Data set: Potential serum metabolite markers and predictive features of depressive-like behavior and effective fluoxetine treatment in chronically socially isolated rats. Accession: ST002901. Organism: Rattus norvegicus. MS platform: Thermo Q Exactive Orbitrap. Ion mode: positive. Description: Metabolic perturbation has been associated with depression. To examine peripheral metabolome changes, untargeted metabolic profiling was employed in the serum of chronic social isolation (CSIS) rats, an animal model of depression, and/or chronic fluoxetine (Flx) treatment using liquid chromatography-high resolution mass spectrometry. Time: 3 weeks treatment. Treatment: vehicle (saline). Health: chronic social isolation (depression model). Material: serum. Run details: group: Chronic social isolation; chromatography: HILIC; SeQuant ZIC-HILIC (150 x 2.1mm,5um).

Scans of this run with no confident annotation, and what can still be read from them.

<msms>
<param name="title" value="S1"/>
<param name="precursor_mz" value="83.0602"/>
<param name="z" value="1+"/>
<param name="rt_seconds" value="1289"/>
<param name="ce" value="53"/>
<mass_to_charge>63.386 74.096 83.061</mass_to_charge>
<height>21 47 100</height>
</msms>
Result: Composition C4H7N2+; not identified further. This scan alone may not settle the call.

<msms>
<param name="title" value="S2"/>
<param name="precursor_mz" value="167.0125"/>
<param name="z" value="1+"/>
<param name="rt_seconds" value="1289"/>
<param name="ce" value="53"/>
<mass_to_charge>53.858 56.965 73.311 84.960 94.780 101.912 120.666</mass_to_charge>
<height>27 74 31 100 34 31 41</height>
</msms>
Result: Likely inorganic or metal-containing ion. This scan alone may not settle the call.

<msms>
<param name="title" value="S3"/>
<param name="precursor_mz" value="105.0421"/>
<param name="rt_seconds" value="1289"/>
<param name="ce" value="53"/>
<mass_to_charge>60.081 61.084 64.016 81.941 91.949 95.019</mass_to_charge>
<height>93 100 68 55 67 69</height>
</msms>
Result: Composition C4H6N2Na+; not identified further. Another ion of the same compound would help confirm this. Much of the strong signal is not assigned to this ion.

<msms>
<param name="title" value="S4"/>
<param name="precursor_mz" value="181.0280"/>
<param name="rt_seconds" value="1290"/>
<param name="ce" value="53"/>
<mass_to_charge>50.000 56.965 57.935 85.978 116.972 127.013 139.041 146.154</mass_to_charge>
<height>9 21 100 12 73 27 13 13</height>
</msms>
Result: Likely inorganic or metal-containing ion.

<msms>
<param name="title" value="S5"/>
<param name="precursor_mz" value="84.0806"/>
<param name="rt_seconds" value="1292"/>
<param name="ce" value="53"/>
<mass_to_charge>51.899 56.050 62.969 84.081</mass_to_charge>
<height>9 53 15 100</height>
<assignment>"" "C3H6N+ (loss of C2H4)" "" "precursor"</assignment>
</msms>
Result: Likely formula C5H9N ([M+H]+, ion C5H10N+). The spectrum may be mixed.
Ranked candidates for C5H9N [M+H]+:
2-Methylbutyronitrile, CCC(C)C#N: 12%
1-methyl-1-azaspiro[2.2]pentane, CN1CC12CC2: 3%
other: 85%

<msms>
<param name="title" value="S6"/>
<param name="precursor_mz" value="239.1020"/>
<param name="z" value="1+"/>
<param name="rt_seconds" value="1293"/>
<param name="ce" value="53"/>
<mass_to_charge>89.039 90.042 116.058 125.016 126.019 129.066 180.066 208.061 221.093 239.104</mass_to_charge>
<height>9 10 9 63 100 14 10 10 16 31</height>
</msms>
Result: Composition C13H17ClNO+; not identified further. The selected precursor is its M+1 isotope peak.

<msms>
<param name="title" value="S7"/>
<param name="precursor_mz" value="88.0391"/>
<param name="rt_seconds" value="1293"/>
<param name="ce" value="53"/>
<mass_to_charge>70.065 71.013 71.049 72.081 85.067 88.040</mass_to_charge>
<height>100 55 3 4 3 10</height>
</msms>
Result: Composition C3H6NO2+; not identified further. The spectrum may be mixed.

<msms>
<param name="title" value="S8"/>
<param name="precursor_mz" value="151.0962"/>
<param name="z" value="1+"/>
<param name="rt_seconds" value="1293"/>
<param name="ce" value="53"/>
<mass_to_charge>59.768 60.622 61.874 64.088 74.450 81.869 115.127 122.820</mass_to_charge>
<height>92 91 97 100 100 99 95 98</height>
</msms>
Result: Likely formula C6H14O4 ([M+H]+, ion C6H15O4+). Much of the strong signal is not assigned to this ion.

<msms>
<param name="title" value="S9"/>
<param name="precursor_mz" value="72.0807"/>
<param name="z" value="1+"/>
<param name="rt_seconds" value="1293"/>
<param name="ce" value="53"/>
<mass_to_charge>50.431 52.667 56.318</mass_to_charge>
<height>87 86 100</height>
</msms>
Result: Composition C4H10N+; not identified further. This scan alone may not settle the call. Much of the strong signal is not assigned to this ion.

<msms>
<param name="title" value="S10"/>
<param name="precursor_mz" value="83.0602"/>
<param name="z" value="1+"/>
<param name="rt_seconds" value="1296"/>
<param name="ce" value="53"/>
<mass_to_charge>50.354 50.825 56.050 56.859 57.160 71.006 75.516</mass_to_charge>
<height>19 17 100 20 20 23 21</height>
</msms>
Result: Composition C4H7N2+; not identified further. This scan alone may not settle the call. Much of the strong signal is not assigned to this ion.

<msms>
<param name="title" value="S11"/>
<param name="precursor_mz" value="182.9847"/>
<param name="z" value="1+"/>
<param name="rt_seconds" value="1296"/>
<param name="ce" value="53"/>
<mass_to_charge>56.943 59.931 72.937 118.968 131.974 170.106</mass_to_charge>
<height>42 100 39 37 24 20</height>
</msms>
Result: Likely inorganic or metal-containing ion.

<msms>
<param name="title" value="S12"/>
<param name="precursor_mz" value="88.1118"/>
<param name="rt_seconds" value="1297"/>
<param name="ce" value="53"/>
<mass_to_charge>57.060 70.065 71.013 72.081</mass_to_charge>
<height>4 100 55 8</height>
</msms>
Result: Composition C5H14N+; not identified further. The spectrum may be mixed.

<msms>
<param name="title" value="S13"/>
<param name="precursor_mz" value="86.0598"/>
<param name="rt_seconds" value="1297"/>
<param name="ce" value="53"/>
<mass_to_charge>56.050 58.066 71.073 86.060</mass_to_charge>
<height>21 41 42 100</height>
<assignment>"C3H6N+ (loss of CH2O)" "C3H8N+ (loss of CO)" "" "precursor"</assignment>
</msms>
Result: Likely formula C4H7NO ([M+H]+, ion C4H8NO+). The spectrum may be mixed.
Ranked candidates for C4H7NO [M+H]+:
2-Pyrrolidinone, OC1=NCCC1: 13%
1-(aziridin-1-yl)ethanone, CC(=O)N1CC1: 4%
other: 83%

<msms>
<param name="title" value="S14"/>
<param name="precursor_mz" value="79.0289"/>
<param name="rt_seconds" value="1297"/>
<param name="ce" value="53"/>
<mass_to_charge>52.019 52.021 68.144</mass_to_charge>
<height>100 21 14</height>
<assignment>"C3H2N+ (loss of HCN)" "" ""</assignment>
</msms>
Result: Likely formula C4H2N2 ([M+H]+, ion C4H3N2+).

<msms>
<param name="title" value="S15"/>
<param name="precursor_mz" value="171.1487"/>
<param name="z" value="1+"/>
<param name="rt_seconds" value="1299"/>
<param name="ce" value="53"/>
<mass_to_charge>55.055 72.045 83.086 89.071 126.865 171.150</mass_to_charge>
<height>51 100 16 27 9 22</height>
<assignment>"C4H7+" "C3H6NO+ (loss of C6H13N)" "C6H11+ (loss of C3H8N2O)" "C3H9N2O+ (loss of C6H10)" "" "precursor"</assignment>
</msms>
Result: [M+H]+ of C9H18N2O; best candidate, uncertain: 3-Cyclohexyl-1,1-dimethylurea, CN(C)C(=O)NC1CCCCC1.
Ranked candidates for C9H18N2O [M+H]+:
3-Cyclohexyl-1,1-dimethylurea, CN(C)C(=O)NC1CCCCC1: 52%
other: 48%
